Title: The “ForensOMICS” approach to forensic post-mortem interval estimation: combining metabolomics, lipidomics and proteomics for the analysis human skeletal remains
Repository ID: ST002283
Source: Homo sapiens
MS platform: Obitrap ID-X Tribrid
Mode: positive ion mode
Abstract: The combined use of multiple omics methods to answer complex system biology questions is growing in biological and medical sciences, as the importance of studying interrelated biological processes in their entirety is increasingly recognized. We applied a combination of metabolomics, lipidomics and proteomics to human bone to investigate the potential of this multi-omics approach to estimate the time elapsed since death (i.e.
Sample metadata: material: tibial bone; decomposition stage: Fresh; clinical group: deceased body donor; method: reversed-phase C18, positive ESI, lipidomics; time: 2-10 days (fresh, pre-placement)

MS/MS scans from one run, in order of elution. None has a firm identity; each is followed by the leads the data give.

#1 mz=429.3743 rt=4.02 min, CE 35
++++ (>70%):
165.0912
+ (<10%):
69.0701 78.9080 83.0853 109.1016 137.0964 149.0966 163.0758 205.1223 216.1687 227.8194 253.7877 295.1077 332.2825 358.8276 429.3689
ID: Ion C29H49O2+, likely [M+H]+ of C29H48O2; structure open. Class: Prenol lipids. The spectrum may be mixed.
Candidates for C29H48O2 [M+H]+, with the chance of each: Cc1c(C)c2c(c(C)c1O)CCC(C)(C=CCC(C)CCCC(C)CCCC(C)C)O2, p=0.19 | Cc1c(C)c2c(c(C)c1O)CCC(C)(CCCC(C)CCCC(C)CCC1CC1C)O2, p=0.05 | C=C(C)C(CCC(C)CCCC(C)C)CCC1(C)CCc2c(C)c(O)c(C)c(C)c2O1, p=0.04 | CCCCCCCCCCCCCC=CCC1(C)CCc2c(C)c(O)c(C)c(C)c2O1, p=0.03 | something else, p=0.69
Fragment ions: 429.3689: C29H49O2+ precursor | 205.1223: C13H17O2+ | 165.0912: C10H13O2+ | 137.0964: C9H13O+

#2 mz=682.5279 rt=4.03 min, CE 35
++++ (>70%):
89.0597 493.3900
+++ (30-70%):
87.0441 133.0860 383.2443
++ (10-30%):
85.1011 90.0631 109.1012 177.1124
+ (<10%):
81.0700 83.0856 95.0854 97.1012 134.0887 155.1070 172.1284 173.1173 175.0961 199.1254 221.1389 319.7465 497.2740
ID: Tentative composition C39H72NO8+. The spectrum may be mixed.
Fragment ions: 493.3900: C30H53O5+ | 383.2443: C21H35O6+ | 175.0961: C8H15O4+ | 173.1173: C9H17O3+ | 155.1070: C9H15O2+ | 109.1012: C8H13+ | 97.1012: C7H13+ | 95.0854: C7H11+ | 87.0441: C4H7O2+ | 85.1011: C6H13+ | 83.0856: C6H11+ | 81.0700: C6H9+

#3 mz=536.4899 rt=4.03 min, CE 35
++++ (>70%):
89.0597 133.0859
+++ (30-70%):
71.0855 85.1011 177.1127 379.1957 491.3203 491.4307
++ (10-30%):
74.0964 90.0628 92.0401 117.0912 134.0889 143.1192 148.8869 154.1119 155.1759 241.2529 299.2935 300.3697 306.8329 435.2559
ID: Ion C30H66NO6+, likely [M+NH4]+ of C30H62O6; structure open. This scan alone may not settle the call. The spectrum may be mixed.
Candidates for C30H62O6 [M+NH4]+, with the chance of each: CCCCCCCCCCCCCCCCCCCCOCCOCCOCCOCCOCCO (in silico), p=0.14 | something else, p=0.86
Fragment ions: 491.4307: C28H59O6+ (C2H7N lost) | 241.2529: C16H33O+ | 117.0912: C6H13O2+ | 85.1011: C6H13+ | 71.0855: C5H11+

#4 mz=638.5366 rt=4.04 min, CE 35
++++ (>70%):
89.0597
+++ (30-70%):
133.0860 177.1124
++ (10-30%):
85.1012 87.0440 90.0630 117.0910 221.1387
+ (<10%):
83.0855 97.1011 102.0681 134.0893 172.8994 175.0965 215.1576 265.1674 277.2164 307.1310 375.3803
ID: Tentative composition C38H72NO6+. The spectrum may be mixed.
Fragment ions: 277.2164: C18H29O2+ | 175.0965: C8H15O4+ | 117.0910: C6H13O2+ | 97.1011: C7H13+ | 87.0440: C4H7O2+ | 85.1012: C6H13+ | 83.0855: C6H11+

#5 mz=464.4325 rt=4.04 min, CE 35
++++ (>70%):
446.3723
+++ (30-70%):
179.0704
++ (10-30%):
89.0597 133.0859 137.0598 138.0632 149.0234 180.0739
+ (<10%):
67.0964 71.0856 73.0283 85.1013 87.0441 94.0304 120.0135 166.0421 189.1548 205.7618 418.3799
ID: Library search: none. Formula: undetermined. Small ions: 89.0597 C4H9O2+, 87.0441 C4H7O2+, 85.1013 C6H13+, 73.0283 C3H5O2+, 71.0856 C5H11+. Possible markers: 89.0597 (polyethylene glycol unit). The spectrum may be mixed.

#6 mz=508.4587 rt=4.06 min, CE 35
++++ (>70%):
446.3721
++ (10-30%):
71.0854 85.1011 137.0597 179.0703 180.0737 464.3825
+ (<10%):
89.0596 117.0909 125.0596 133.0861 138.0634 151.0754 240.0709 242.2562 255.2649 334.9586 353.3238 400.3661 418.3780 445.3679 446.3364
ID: Tentative composition C28H62NO6+. This ion alone may not settle the call. Some main peaks are unassigned, so the spectrum may be mixed.

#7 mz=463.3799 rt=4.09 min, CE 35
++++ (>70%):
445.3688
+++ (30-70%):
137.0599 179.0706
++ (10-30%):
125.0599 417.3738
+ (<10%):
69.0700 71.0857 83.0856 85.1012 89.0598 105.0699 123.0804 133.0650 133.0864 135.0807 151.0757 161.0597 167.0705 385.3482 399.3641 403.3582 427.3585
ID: Tentative composition C29H51O4+.
Fragment ions: 445.3688: C29H49O3+ (H2O lost) | 417.3738: C28H49O2+ (CH2O2 lost) | 179.0706: C10H11O3+ | 151.0757: C9H11O2+ | 137.0599: C8H9O2+ | 125.0599: C7H9O2+

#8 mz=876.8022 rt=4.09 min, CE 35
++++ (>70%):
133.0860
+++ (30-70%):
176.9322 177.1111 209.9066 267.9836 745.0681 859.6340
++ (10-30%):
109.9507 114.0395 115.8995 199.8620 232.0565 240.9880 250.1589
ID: Tentative composition C55H106NO6+. Some main peaks are unassigned, so the spectrum may be mixed.

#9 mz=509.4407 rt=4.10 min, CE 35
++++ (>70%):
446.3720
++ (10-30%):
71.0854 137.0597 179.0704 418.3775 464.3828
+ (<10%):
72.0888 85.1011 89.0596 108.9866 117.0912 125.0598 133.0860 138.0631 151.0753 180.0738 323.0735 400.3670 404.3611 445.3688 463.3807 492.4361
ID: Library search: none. Formula: undetermined. Small ions: 89.0596 C4H9O2+, 85.1011 C6H13+, 71.0854 C5H11+. The spectrum may be mixed.

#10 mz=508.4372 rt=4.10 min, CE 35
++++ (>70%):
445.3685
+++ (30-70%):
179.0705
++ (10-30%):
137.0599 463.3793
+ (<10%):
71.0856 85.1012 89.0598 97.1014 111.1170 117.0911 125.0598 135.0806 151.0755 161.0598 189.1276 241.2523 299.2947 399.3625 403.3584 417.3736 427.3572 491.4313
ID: Tentative composition C31H58NO4+.
Fragment ions: 463.3793: C29H51O4+ (C2H7N lost) | 445.3685: C29H49O3+ (C2H9NO lost) | 417.3736: C28H49O2+ (C3H9NO2 lost) | 399.3625: C28H47O+ | 179.0705: C10H11O3+ | 151.0755: C9H11O2+ | 137.0599: C8H9O2+ | 125.0598: C7H9O2+ | 85.1012: C6H13+ | 71.0856: C5H11+

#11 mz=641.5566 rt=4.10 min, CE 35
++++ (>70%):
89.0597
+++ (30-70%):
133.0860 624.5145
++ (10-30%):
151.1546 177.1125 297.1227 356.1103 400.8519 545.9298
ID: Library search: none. Formula: undetermined. Small ions: 89.0597 C4H9O2+. Possible markers: 89.0597 (polyethylene glycol unit). The spectrum may be mixed.

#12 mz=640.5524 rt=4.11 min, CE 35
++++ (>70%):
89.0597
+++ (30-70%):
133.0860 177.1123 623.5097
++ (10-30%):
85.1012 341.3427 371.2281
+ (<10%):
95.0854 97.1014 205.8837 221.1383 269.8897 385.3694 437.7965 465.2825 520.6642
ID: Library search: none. Formula: undetermined. Small ions: 97.1014 C7H13+, 95.0854 C7H11+, 89.0597 C4H9O2+, 85.1012 C6H13+. Possible markers: 89.0597 (polyethylene glycol unit). The spectrum may be mixed.

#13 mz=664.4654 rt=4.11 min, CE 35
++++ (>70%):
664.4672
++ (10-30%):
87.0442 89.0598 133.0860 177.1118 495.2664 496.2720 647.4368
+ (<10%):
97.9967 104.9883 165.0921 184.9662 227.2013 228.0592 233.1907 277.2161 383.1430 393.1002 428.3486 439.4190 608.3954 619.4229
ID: Tentative composition C34H66NO11+. This spectrum alone may not be enough to confirm it.
Fragment ions: 664.4672: C34H66NO11+ precursor | 647.4368: C34H63O11+ (NH3 lost) | 439.4190: C31H53N+• | 277.2161: C18H29O2+ | 233.1907: C16H25O+ | 227.2013: C14H27O2+ | 177.1118: C8H17O4+ | 165.0921: C10H13O2+ | 89.0598: C4H9O2+ | 87.0442: C4H7O2+

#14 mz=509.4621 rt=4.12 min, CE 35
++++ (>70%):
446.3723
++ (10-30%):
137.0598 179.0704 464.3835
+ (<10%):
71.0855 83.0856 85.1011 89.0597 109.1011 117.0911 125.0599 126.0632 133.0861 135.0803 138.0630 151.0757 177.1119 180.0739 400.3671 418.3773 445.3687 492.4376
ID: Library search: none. Formula: undetermined. Small ions: 89.0597 C4H9O2+, 85.1011 C6H13+, 71.0855 C5H11+. The spectrum may be mixed.

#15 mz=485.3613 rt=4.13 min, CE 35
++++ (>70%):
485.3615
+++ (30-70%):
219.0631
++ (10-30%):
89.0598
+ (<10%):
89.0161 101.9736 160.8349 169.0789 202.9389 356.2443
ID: Tentative composition C29H50NaO4+. This ion alone may not settle the call.
Fragment ions: 485.3615: C29H50NaO4+ precursor | 219.0631: C10H12NaO4+

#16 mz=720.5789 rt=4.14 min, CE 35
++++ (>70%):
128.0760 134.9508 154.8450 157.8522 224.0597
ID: Tentative composition C43H78NO7+. This scan alone may not settle the call. Some main peaks are unassigned, so the spectrum may be mixed.

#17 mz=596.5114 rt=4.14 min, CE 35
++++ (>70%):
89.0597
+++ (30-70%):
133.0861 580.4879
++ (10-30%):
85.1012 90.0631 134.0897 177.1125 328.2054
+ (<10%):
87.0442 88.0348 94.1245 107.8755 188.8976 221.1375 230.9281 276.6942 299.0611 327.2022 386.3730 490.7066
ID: Tentatively CCCCCCCCCCCCCCCCCCOCCOCCOCCOCCOCCOCCOCCO or a related isomer (C32H66O8, [M+NH4]+). Class: Organooxygen compounds.
Candidates for C32H66O8 [M+NH4]+, with the chance of each: CCCCCCCCCCCCCCCCCCOCCOCCOCCOCCOCCOCCOCCO, p=0.32 | something else, p=0.68
Fragment ions: 327.2022: C14H31O8+ | 87.0442: C4H7O2+ | 85.1012: C6H13+

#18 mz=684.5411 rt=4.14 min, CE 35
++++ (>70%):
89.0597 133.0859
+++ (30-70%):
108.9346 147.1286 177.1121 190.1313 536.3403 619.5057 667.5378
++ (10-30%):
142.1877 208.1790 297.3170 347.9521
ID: Tentative composition C39H74NO8+. This scan alone may not settle the call. The spectrum may be mixed.

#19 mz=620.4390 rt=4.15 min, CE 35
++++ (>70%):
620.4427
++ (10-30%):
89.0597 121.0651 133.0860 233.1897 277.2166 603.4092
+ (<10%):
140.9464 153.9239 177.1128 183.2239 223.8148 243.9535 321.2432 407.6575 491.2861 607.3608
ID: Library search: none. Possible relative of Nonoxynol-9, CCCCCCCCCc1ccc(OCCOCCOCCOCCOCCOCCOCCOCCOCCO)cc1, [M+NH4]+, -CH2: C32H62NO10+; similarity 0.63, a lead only. Formula: undetermined. Small ions: 121.0651 C8H9O+, 89.0597 C4H9O2+. Possible markers: 89.0597 (polyethylene glycol unit).

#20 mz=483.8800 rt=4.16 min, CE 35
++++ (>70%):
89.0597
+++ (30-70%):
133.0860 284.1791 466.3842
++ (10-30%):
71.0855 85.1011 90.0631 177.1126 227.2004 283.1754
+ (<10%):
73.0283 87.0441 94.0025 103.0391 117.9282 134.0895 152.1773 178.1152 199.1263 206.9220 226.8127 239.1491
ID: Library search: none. Formula: undetermined. Small ions: 103.0391 C4H7O3+, 89.0597 C4H9O2+, 87.0441 C4H7O2+, 85.1011 C6H13+, 73.0283 C3H5O2+, 71.0855 C5H11+. Possible markers: 89.0597 (polyethylene glycol unit). The spectrum may be mixed.

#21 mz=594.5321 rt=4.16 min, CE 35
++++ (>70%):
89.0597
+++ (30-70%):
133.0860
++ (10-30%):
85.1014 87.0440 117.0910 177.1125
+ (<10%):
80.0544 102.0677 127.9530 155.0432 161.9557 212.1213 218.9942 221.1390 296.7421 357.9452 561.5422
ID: Ion C33H72NO7+, likely [M+NH4]+ of C33H68O7; structure open. The spectrum may be mixed.
Candidates for C33H68O7 [M+NH4]+, with the chance of each: CCCCCCCCCCCCCCCCCCCCCOCCOCCOCCOCCOCCOCCO (in silico), p=0.20 | something else, p=0.80
Fragment ions: 117.0910: C6H13O2+ | 87.0440: C4H7O2+ | 85.1014: C6H13+

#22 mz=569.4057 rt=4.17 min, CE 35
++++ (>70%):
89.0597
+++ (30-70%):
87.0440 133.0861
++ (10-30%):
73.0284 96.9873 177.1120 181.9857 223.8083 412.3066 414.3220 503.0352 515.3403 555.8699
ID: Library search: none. Formula: undetermined. Small ions: 89.0597 C4H9O2+, 87.0440 C4H7O2+, 73.0284 C3H5O2+. Possible markers: 89.0597 (polyethylene glycol unit).
